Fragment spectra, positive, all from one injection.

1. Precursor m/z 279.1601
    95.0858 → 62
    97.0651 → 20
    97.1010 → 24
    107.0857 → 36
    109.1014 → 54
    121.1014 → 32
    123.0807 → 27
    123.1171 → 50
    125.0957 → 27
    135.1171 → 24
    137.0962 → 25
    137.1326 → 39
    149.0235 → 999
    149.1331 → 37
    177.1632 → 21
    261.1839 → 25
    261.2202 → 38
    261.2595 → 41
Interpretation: C16H23O4+; most likely C16H22O4 as [M+H]+. No structure assigned. Class: Benzene and substituted derivatives. Estimated probability 0.94. Observed at 1801 s.
Candidates for C16H22O4 [M+H]+, with the chance of each: Dibutyl phthalate, CCCCOC(=O)c1ccccc1C(=O)OCCCC, p=30%; Diisobutyl phthalate, CC(C)COC(=O)c1ccccc1C(=O)OCC(C)C, p=7%; MEHP, CCCCC(CC)COC(=O)c1ccccc1C(=O)O, p=5%; not listed, p=58%
Peak assignments: 95.0858 C7H11+; 109.1014 C8H13+; 123.1171 C9H15+; 149.0235 C8H5O3+

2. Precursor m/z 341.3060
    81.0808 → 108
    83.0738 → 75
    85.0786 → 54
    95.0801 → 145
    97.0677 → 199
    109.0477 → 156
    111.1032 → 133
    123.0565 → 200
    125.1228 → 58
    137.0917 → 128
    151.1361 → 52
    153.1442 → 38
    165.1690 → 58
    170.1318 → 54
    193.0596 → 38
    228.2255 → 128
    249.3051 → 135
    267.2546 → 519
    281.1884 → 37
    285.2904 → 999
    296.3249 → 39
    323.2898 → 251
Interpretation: Best ion formula, uncertain: C21H41O3+. This scan alone may not settle the call. Much of the strong signal is not assigned to this ion. Observed at 1839 s.

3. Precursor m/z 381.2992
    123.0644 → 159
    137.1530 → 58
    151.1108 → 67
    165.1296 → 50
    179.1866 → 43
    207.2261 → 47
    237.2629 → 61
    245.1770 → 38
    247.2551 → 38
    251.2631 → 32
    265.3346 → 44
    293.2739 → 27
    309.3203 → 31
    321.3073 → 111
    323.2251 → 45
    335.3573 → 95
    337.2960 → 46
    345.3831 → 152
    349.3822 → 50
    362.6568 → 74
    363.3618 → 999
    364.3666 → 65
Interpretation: Best ion formula, uncertain: C21H42NaO4+. This scan alone may not settle the call. Observed at 1838 s.

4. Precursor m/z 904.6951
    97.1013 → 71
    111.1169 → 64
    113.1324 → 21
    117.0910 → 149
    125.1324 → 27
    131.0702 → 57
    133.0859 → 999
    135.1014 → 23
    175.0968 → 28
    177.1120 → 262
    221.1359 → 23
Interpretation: Tentatively CCCCCCCCCCCCCCCCCCOCCOCCOCCOCCOCCOCCOCCOCCOCCOCCOCCOCCOCCOCCO or a related isomer (C46H94O15, [M+NH4]+). Estimated probability 0.52. Observed at 1833 s.
Candidates for C46H94O15 [M+NH4]+, with the chance of each: CCCCCCCCCCCCCCCCCCOCCOCCOCCOCCOCCOCCOCCOCCOCCOCCOCCOCCOCCOCCO, p=46%; not listed, p=54%
Peak assignments: 97.1013 C7H13+; 111.1169 C8H15+; 117.0910 C6H13O2+; 131.0702 C6H11O3+; 133.0859 C6H13O3+; 177.1120 C8H17O4+

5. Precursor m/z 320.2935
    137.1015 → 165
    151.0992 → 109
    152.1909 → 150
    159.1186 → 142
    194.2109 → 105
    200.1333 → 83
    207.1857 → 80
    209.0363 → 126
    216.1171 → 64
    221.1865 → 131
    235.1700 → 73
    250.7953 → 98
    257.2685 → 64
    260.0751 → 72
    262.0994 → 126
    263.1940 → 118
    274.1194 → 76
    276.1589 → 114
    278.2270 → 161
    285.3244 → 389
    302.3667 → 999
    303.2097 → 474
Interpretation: Best ion formula, uncertain: C21H38NO+. This scan alone may not settle the call. Observed at 1856 s.

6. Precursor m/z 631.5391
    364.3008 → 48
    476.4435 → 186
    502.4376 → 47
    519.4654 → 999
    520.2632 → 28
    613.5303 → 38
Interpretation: Likely inorganic or metal-containing ion. This scan alone may not settle the call. Estimated probability 0.78. Observed at 1899 s.

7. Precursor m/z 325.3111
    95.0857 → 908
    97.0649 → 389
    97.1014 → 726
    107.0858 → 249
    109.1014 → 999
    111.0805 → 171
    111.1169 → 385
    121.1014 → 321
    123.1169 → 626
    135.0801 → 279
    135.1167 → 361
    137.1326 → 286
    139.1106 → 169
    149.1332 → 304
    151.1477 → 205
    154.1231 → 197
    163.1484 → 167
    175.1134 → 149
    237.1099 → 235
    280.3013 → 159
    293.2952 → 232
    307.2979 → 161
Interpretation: C21H41O2+; most likely C21H40O2 as [M+H]+. No structure assigned. Estimated probability 0.86. Observed at 1797 s.
Peak assignments: 95.0857 C7H11+; 97.0649 C6H9O+; 97.1014 C7H13+; 107.0858 C8H11+; 109.1014 C8H13+; 111.0805 C7H11O+; 111.1169 C8H15+; 121.1014 C9H13+; 123.1169 C9H15+; 135.1167 C10H15+; 137.1326 C10H17+; 149.1332 C11H17+; 151.1477 C11H19+; 163.1484 C12H19+; 307.2979 C21H39O+ (loss of H2O)

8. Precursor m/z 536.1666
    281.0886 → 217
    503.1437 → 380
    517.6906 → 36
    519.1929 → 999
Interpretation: Likely siloxane background ion. This scan alone may not settle the call. Estimated probability 0.93. Observed at 1812 s.

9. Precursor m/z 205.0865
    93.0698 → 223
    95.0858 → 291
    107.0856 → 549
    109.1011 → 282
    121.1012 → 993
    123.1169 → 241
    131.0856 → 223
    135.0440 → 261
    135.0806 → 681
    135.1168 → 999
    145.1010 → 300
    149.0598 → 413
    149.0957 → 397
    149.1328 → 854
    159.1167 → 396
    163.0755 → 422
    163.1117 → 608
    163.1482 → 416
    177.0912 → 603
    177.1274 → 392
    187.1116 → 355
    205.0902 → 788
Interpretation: Composition C12H13O3+; not identified further. Estimated probability 0.94. Observed at 1805 s.
Peak assignments: 93.0698 C7H9+; 107.0856 C8H11+ (loss of C4H2O3); 121.1012 C9H13+ (loss of C3O3); 131.0856 C10H11+ (loss of C2H2O3); 135.0440 C8H7O2+ (loss of C4H6O); 135.0806 C9H11O+ (loss of C3H2O2); 149.0598 C9H9O2+ (loss of C3H4O); 149.0957 C10H13O+ (loss of C2O2); 163.0755 C10H11O2+ (loss of C2H2O); 177.0912 C11H13O2+ (loss of CO)

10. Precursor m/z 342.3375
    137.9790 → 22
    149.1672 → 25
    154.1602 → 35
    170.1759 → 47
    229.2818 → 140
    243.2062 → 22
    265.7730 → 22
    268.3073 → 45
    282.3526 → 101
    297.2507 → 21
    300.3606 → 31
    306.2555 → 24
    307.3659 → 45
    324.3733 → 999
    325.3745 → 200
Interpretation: Best ion formula, uncertain: C21H44NO2+. Much of the strong signal is not assigned to this ion. Observed at 1815 s.

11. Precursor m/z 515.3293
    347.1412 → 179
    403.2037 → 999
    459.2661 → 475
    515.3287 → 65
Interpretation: C31H48O4P+; most likely C31H47O4P as [M+H]+. No structure assigned. Estimated probability 0.85. Observed at 1885 s.
Peak assignments: 347.1412 C19H24O4P+; 403.2037 C23H32O4P+; 459.2661 C27H40O4P+ (loss of C4H8); 515.3287 precursor

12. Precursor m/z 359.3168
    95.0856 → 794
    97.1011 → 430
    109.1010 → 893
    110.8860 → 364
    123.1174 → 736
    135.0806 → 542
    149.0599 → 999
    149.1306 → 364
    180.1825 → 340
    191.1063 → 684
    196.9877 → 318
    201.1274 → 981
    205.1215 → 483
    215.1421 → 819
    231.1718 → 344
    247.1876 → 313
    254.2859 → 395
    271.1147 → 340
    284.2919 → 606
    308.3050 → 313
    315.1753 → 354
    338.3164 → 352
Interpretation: Composition C21H43O4+; not identified further. This scan alone may not settle the call. Observed at 1844 s.

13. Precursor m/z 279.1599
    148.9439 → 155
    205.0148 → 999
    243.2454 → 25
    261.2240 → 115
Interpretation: Composition C16H23O4+; not identified further. This scan alone may not settle the call. Much of the strong signal is not assigned to this ion. Observed at 1871 s.

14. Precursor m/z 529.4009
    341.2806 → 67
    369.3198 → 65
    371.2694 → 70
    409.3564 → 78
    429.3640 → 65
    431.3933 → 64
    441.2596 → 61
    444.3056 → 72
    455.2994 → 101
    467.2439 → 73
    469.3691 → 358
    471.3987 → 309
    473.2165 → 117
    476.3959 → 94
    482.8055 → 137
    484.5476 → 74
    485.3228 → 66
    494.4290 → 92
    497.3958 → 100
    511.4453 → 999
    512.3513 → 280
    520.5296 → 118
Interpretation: Composition C32H53N2O4+; not identified further. This ion alone may not settle the call. Observed at 1831 s.

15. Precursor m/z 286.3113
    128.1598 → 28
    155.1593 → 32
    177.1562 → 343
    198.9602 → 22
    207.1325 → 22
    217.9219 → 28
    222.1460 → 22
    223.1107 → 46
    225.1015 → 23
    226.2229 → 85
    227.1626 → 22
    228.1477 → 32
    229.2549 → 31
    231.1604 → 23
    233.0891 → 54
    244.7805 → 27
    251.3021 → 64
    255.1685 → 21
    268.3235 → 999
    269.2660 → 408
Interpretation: Best ion formula, uncertain: C18H40NO+. This scan alone may not settle the call. Observed at 1909 s.

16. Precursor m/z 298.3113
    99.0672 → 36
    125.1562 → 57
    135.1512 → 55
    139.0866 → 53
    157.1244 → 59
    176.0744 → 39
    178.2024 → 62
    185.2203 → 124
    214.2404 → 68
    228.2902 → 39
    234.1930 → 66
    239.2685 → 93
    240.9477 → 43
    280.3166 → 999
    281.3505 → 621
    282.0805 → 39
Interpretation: Best ion formula, uncertain: C19H40NO+. Observed at 1796 s.

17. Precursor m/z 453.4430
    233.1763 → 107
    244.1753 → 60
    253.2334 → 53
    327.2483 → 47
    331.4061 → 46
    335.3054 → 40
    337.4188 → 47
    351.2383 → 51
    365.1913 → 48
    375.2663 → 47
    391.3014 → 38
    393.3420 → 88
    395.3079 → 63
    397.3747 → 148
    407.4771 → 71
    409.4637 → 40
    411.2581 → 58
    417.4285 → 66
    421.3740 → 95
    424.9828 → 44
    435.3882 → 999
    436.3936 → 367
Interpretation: Best ion formula, uncertain: C28H57N2O2+. This scan alone may not settle the call. Much of the strong signal is not assigned to this ion. Observed at 1794 s.

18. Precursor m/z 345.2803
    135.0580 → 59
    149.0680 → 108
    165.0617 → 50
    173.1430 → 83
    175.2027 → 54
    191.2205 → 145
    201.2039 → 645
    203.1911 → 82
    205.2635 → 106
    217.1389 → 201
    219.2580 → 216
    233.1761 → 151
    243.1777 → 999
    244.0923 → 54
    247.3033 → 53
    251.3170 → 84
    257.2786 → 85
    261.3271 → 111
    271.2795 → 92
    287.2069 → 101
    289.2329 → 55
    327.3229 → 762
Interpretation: Best ion formula, uncertain: C23H37O2+. This scan alone may not settle the call. Much of the strong signal is not assigned to this ion. Observed at 1840 s.

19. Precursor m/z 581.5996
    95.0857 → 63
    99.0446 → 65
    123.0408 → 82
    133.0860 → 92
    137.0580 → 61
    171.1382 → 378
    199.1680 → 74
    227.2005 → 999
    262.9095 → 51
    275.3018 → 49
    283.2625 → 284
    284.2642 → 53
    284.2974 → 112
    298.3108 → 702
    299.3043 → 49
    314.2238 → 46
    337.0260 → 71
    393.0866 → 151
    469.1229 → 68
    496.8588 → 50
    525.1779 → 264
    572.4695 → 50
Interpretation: Low-mass fragments fit 99.0446 C5H7O2+, 95.0857 C7H11+. Formula candidates: C37H77N2O2+, score 0.27. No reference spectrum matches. Observed at 1846 s.

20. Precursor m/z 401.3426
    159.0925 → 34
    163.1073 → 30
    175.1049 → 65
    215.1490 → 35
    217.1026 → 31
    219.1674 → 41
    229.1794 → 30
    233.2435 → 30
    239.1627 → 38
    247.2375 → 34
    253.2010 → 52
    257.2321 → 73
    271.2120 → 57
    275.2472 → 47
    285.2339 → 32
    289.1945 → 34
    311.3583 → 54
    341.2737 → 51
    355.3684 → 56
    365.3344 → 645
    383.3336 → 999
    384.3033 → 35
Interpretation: Best ion formula, uncertain: C27H45O2+. Observed at 1876 s.

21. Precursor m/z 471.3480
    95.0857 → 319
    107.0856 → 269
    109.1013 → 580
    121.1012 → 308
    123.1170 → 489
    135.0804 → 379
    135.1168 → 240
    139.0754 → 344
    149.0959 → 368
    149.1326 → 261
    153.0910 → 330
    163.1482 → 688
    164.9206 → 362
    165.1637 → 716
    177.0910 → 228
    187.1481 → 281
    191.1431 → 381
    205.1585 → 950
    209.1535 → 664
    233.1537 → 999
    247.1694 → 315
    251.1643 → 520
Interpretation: C30H47O4+; most likely C30H46O4 as [M+H]+. No structure assigned. Estimated probability 0.81. Observed at 1872 s.
Peak assignments: 95.0857 C7H11+; 107.0856 C8H11+; 109.1013 C8H13+; 121.1012 C9H13+; 123.1170 C9H15+; 135.0804 C9H11O+; 135.1168 C10H15+; 139.0754 C8H11O2+; 149.0959 C10H13O+; 149.1326 C11H17+; 153.0910 C9H13O2+; 163.1482 C12H19+; 165.1637 C12H21+; 177.0910 C11H13O2+; 187.1481 C14H19+; 191.1431 C13H19O+; 205.1585 C14H21O+; 209.1535 C13H21O2+; 233.1537 C15H21O2+; 247.1694 C16H23O2+; 251.1643 C15H23O3+

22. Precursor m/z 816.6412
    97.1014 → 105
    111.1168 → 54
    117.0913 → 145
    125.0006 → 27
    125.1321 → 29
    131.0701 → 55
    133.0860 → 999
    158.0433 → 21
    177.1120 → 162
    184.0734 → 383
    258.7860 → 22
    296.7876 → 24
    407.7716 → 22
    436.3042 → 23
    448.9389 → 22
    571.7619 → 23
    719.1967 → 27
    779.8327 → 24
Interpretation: Low-mass fragments fit 117.0913 C6H13O2+, 111.1168 C8H15+, 97.1014 C7H13+. Formula: undetermined. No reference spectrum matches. Observed at 1891 s.

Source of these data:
Organism: Homo sapiens
Instrument: LTQ Orbitrap Velos
Preparation in this study: MPLEx chloroform/methanol extraction of cells, lipid (organic) phase dried; LC-MS/MS lipidomics in positive mode on a C18 HSS T3 column, LTQ Orbitrap Velos.
Method: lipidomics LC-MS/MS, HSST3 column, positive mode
Time: 12 h
Treatment: mock infection (control)
Material: primary lung fibroblasts
Data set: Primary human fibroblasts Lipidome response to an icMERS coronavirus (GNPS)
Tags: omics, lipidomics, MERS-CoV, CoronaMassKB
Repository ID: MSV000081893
